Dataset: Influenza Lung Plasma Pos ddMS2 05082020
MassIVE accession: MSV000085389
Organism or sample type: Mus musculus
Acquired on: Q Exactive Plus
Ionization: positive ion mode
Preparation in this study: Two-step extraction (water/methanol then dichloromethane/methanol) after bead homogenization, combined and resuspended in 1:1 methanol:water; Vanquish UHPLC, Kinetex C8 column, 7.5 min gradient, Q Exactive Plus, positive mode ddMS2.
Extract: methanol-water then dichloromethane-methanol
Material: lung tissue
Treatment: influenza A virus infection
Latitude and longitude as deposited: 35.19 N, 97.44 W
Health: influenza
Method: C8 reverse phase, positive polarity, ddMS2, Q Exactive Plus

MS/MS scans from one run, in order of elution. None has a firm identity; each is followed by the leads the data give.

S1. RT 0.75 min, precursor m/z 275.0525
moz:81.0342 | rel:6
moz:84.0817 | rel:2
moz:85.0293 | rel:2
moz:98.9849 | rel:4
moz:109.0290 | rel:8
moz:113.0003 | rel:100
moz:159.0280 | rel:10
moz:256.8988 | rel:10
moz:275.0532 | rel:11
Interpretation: [M+H]+ of C7H15O9P; best candidate, uncertain: COP(=O)(O)OC1C(O)C(O)C(O)C(O)C1O.
Annotated peaks: 81.0342 = C5H5O+; 109.0290 = C6H5O2+; 113.0003 = CH6O4P+; 275.0532 = C7H16O9P+ (precursor)
Chance of each structure for C7H15O9P [M+H]+: COP(=O)(O)OC1C(O)C(O)C(O)C(O)C1O 0.64; not listed 0.36

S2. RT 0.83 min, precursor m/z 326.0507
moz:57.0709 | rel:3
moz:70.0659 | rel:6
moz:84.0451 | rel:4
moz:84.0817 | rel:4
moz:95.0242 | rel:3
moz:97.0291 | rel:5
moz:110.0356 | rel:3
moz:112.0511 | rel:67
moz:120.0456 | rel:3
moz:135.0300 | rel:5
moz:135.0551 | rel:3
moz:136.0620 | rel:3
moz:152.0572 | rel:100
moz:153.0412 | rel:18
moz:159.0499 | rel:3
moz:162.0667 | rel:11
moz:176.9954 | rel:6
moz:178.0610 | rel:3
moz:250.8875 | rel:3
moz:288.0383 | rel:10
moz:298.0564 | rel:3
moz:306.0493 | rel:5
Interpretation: By mass alone: 112.0511 C4H6N3O+, 97.0291 C5H5O2+, 70.0659 C4H8N+.

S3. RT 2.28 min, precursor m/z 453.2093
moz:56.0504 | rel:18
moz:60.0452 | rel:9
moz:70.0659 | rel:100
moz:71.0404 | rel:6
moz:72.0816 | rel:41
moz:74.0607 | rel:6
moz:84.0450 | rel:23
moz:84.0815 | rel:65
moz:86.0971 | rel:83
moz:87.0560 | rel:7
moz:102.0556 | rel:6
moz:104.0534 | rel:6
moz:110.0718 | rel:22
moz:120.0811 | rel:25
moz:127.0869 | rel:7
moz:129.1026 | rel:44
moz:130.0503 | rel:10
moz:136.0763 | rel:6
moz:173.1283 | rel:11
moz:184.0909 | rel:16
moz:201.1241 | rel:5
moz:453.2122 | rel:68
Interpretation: By mass alone: 136.0763 C8H10NO+, 130.0503 C5H8NO3+, 120.0811 C8H10N+, 110.0718 C5H8N3+, 102.0556 C4H8NO2+, 87.0560 C3H7N2O+, 86.0971 C5H12N+, 84.0815 C5H10N+, 84.0450 C4H6NO+, 74.0607 C3H8NO+, 72.0816 C4H10N+, 70.0659 C4H8N+, 60.0452 C2H6NO+, 56.0504 C3H6N+. Ranked ion formulas (unconfirmed): C19H29N6O7+ 0.17.

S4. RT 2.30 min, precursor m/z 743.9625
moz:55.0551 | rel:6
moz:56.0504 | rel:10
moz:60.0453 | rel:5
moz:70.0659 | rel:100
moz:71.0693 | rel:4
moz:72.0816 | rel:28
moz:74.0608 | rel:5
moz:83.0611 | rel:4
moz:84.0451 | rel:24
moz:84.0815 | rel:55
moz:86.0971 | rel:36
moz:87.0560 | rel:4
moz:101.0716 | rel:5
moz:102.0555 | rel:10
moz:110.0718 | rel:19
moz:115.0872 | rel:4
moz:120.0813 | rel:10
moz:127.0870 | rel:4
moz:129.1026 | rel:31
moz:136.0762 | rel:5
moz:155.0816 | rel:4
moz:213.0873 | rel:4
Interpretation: By mass alone: 120.0813 C8H10N+, 110.0718 C5H8N3+, 102.0555 C4H8NO2+, 86.0971 C5H12N+, 84.0815 C5H10N+, 84.0451 C4H6NO+, 72.0816 C4H10N+, 70.0659 C4H8N+, 56.0504 C3H6N+, 55.0551 C4H7+.

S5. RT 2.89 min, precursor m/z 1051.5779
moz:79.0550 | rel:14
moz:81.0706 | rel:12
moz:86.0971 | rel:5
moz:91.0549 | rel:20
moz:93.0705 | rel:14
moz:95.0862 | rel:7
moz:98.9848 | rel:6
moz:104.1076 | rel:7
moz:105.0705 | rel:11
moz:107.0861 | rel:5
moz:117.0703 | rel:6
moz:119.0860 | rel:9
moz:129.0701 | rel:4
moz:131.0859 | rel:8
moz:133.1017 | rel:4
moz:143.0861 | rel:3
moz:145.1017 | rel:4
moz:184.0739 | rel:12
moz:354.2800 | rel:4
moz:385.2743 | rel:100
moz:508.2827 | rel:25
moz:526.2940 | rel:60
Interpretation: Tentative composition C54H89N2O14P2+.
Annotated peaks: 79.0550 = C6H7+; 81.0706 = C6H9+; 86.0971 = C5H12N+; 91.0549 = C7H7+; 93.0705 = C7H9+; 95.0862 = C7H11+; 98.9848 = H4O4P+; 104.1076 = C5H14NO+; 105.0705 = C8H9+; 107.0861 = C8H11+; 117.0703 = C9H9+; 119.0860 = C9H11+; 131.0859 = C10H11+; 133.1017 = C10H13+; 145.1017 = C11H13+; 184.0739 = C5H15NO4P+

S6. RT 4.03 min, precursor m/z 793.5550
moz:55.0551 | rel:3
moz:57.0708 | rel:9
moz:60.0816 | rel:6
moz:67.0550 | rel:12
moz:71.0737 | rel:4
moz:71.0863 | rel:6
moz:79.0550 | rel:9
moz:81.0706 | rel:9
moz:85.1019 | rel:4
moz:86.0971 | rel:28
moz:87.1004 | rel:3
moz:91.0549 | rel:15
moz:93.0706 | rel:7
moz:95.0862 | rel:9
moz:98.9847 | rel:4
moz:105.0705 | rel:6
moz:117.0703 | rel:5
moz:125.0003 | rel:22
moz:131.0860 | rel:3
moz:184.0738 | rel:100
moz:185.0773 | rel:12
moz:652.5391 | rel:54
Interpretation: Composition C45H79NO8P+; not identified further. What was isolated is the M+1 isotope of that ion.

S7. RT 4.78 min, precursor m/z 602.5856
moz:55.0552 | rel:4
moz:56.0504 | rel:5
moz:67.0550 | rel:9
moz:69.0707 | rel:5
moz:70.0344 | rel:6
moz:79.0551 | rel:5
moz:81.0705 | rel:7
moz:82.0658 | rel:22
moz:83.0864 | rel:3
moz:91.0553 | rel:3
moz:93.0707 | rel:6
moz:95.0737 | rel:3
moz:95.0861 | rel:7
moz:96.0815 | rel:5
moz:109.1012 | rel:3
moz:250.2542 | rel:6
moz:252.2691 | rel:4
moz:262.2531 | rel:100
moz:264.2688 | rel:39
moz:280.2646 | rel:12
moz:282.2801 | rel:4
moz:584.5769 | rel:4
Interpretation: Composition C40H76NO2+; not identified further.

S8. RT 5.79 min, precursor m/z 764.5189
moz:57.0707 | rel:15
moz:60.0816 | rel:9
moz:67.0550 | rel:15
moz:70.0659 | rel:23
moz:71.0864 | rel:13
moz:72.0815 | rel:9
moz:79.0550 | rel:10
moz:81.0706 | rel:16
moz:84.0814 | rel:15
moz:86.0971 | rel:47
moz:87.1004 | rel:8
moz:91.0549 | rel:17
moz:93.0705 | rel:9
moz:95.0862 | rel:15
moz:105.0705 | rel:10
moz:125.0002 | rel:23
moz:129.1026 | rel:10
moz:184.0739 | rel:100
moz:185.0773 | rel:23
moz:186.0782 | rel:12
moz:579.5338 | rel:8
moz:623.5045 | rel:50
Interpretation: Tentative composition C43H75NO8P+. Class: Glycerophospholipids.
Annotated peaks: 57.0707 = C4H9+; 60.0816 = C3H10N+; 67.0550 = C5H7+; 70.0659 = C4H8N+; 71.0864 = C5H11+; 72.0815 = C4H10N+; 79.0550 = C6H7+; 81.0706 = C6H9+; 84.0814 = C5H10N+; 86.0971 = C5H12N+; 91.0549 = C7H7+; 93.0705 = C7H9+; 95.0862 = C7H11+; 105.0705 = C8H9+; 125.0002 = C2H6O4P+; 184.0739 = C5H15NO4P+

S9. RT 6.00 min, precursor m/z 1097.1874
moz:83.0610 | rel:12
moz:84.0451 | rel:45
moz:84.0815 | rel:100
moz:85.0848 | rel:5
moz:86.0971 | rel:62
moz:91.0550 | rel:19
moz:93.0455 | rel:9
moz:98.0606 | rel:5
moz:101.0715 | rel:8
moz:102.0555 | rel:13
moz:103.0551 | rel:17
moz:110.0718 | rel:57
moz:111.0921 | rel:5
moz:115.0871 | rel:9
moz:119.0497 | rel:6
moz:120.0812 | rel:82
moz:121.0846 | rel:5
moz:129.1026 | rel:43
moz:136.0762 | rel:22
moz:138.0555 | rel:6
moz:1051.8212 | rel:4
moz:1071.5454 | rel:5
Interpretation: By mass alone: 120.0812 C8H10N+, 115.0871 C5H11N2O+, 110.0718 C5H8N3+, 103.0551 C8H7+, 102.0555 C4H8NO2+, 101.0715 C4H9N2O+, 98.0606 C5H8NO+, 93.0455 C5H5N2+, 91.0550 C7H7+, 86.0971 C5H12N+, 84.0815 C5H10N+, 84.0451 C4H6NO+, 83.0610 C4H7N2+.

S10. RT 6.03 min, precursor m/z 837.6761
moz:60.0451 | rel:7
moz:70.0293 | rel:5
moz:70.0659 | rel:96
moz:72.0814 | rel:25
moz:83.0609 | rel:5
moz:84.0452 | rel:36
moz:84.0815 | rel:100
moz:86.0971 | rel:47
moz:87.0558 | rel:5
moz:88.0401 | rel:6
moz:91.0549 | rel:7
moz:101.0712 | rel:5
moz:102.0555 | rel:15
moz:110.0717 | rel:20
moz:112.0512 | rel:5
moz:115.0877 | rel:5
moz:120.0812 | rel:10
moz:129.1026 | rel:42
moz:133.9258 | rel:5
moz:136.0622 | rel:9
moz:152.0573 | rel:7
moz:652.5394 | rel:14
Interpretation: By mass alone: 120.0812 C8H10N+, 110.0717 C5H8N3+, 102.0555 C4H8NO2+, 91.0549 C7H7+, 88.0401 C3H6NO2+, 87.0558 C3H7N2O+, 86.0971 C5H12N+, 84.0815 C5H10N+, 84.0452 C4H6NO+, 72.0814 C4H10N+, 70.0659 C4H8N+, 60.0451 C2H6NO+.

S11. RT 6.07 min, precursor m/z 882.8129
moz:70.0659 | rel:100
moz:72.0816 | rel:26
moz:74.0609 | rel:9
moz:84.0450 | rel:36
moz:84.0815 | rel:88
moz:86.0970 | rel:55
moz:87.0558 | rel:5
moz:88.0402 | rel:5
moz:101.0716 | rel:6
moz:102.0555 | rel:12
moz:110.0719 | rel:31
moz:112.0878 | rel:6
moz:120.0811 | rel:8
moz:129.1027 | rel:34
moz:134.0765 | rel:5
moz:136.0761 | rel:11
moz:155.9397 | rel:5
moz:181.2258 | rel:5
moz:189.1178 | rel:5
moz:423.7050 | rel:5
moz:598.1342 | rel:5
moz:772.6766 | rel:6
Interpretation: By mass alone: 120.0811 C8H10N+, 110.0719 C5H8N3+, 102.0555 C4H8NO2+, 101.0716 C4H9N2O+, 88.0402 C3H6NO2+, 86.0970 C5H12N+, 84.0815 C5H10N+, 84.0450 C4H6NO+, 74.0609 C3H8NO+, 72.0816 C4H10N+, 70.0659 C4H8N+.
